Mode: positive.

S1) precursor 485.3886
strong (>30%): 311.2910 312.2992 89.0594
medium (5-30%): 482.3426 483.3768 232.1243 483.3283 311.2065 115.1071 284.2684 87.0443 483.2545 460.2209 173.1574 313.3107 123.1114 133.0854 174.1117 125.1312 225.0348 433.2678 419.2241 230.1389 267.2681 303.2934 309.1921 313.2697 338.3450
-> Small ions: 89.0594 C4H9O2+, 87.0443 C4H7O2+. Possible markers: 89.0594 (polyethylene glycol unit). Retention 479 s.

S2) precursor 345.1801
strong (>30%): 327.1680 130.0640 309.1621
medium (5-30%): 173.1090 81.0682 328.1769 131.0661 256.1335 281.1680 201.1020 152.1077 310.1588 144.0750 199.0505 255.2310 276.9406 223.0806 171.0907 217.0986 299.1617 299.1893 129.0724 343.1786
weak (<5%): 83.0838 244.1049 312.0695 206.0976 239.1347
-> Mass differences fit H2O to 327.1680. Ion C19H25N2O4+, likely [M+H]+ of C19H24N2O4; structure open. (p = 0.84). Retention 164 s.

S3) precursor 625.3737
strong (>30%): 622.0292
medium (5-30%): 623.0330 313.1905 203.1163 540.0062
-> Ion formula probably C38H49N4O4+. Another ion of the same compound would help confirm this. Some main peaks are unassigned, so the spectrum may be mixed. Retention 275 s.

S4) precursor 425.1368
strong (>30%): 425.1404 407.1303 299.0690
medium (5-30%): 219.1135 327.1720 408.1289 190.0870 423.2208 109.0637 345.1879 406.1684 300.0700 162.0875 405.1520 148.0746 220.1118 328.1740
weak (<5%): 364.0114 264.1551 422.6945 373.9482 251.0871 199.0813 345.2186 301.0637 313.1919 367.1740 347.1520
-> Unassigned. Retention 150 s.

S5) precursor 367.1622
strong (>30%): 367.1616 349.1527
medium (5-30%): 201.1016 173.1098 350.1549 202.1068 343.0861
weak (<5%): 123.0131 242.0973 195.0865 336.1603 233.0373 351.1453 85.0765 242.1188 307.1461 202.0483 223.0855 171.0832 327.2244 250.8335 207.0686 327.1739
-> Mass differences fit H2O to 349.1527. Ion C19H24N2NaO4+, likely [M+Na]+ of C19H24N2O4; structure open. Another ion of the same compound would help confirm this. (p = 0.79). Retention 180 s.

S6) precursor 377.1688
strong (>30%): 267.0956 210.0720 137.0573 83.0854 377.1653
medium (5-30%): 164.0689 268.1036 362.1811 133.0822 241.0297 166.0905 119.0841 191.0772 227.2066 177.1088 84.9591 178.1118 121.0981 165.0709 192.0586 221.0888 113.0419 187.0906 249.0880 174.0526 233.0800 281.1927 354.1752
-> Small ions: 83.0854 C6H11+. Retention 192 s.

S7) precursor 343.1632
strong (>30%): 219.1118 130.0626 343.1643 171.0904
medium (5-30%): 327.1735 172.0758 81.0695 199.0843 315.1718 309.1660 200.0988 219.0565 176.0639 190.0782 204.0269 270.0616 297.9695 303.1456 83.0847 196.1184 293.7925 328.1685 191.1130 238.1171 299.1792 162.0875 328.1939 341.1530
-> Ion formula probably C17H24N2NaO4+. Another ion of the same compound would help confirm this. (p = 0.54). Retention 170 s.

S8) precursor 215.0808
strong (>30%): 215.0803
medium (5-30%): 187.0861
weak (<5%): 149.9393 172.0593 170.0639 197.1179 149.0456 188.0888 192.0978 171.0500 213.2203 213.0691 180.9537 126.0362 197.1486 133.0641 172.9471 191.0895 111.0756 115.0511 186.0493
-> Mass differences fit CO to 187.0861. Ion formula probably C12H11N2O2+. This scan alone may not settle the call. Retention 165 s.

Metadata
Source: Homo sapiens
MS platform: maXis
Study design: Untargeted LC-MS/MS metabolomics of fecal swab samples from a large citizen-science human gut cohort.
Clinical group: healthy
Extract: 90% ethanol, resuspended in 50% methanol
Material: feces
Data set: AmericanGut3K dataset
Tags: Fecal
Repository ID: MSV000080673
